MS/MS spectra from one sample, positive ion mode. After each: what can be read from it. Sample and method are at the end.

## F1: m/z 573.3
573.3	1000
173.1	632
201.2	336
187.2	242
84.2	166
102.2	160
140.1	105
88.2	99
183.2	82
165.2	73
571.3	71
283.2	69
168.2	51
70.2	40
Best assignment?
Ion formula probably C25H45N6O9+. This spectrum alone may not be enough to confirm it. RT 5.0 min.

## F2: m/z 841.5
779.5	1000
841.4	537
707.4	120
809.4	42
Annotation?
Ion C41H70NaO16+, likely [M+Na]+ of C41H70O16; structure open. A better scan would help confirm this. RT 9.3 min.
Ranked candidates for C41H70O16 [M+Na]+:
  32% COC1CC(CC2OC(O)(C(O)C(=O)O)C(C)C(OC)C2(C)OC)OC2(OC(C)(C3CCC(C4CCC(C5OC(C)(O)C(C)C(O)C5C)O4)O3)C(OC)C2C)C1C
  68% something else

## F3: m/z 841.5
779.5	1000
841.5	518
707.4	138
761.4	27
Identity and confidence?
Ion C41H70NaO16+, likely [M+Na]+ of C41H70O16; structure open. A better scan would help confirm this. RT 9.5 min.
Ranked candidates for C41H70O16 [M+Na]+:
  32% COC1CC(CC2OC(O)(C(O)C(=O)O)C(C)C(OC)C2(C)OC)OC2(OC(C)(C3CCC(C4CCC(C5OC(C)(O)C(C)C(O)C5C)O4)O3)C(OC)C2C)C1C
  68% something else

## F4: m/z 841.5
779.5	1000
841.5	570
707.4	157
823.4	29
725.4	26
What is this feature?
Ion C41H70NaO16+, likely [M+Na]+ of C41H70O16; structure open. A better scan would help confirm this. RT 9.5 min.
Ranked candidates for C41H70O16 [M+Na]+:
  28% COC1CC(CC2OC(O)(C(O)C(=O)O)C(C)C(OC)C2(C)OC)OC2(OC(C)(C3CCC(C4CCC(C5OC(C)(O)C(C)C(O)C5C)O4)O3)C(OC)C2C)C1C
  72% something else

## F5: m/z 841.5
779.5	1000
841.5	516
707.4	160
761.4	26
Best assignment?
Ion C41H70NaO16+, likely [M+Na]+ of C41H70O16; structure open. A better scan would help confirm this. RT 9.5 min.
Ranked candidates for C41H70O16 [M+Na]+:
  28% COC1CC(CC2OC(O)(C(O)C(=O)O)C(C)C(OC)C2(C)OC)OC2(OC(C)(C3CCC(C4CCC(C5OC(C)(O)C(C)C(O)C5C)O4)O3)C(OC)C2C)C1C
  72% something else

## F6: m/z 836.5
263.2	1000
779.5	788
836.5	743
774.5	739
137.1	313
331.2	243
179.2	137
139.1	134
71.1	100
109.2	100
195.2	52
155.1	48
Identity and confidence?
Ion formula probably C41H74NO16+. Another ion of the same compound would help confirm this. RT 9.5 min.

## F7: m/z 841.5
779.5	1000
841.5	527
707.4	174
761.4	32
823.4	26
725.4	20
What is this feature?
Ion C41H70NaO16+, likely [M+Na]+ of C41H70O16; structure open. A better scan would help confirm this. RT 9.5 min.
Ranked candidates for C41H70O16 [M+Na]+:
  28% COC1CC(CC2OC(O)(C(O)C(=O)O)C(C)C(OC)C2(C)OC)OC2(OC(C)(C3CCC(C4CCC(C5OC(C)(O)C(C)C(O)C5C)O4)O3)C(OC)C2C)C1C
  72% something else

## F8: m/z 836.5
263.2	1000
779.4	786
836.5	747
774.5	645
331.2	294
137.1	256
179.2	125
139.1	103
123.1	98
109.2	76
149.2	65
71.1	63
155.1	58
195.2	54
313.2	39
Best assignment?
Ion formula probably C41H74NO16+. Another ion of the same compound would help confirm this. RT 9.5 min.

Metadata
Species: Streptomyces sp.
Preparation in this study: Culture filtrate by C18 SPE (20-100% acetonitrile steps) plus methanol extract of cell pellet, combined, dried; UHPLC-MS/MS positive mode on Bruker ImpactII Qq-TOF.
Run details: strain: SCSIO 001680 (strain 63); time: 12 days; medium: R5A; method: positive mode LC-MS/MS; material: culture supernatant and cell pellet extract
Title: Streptomyces sp. SCSIO 001680 associated with nudibranch
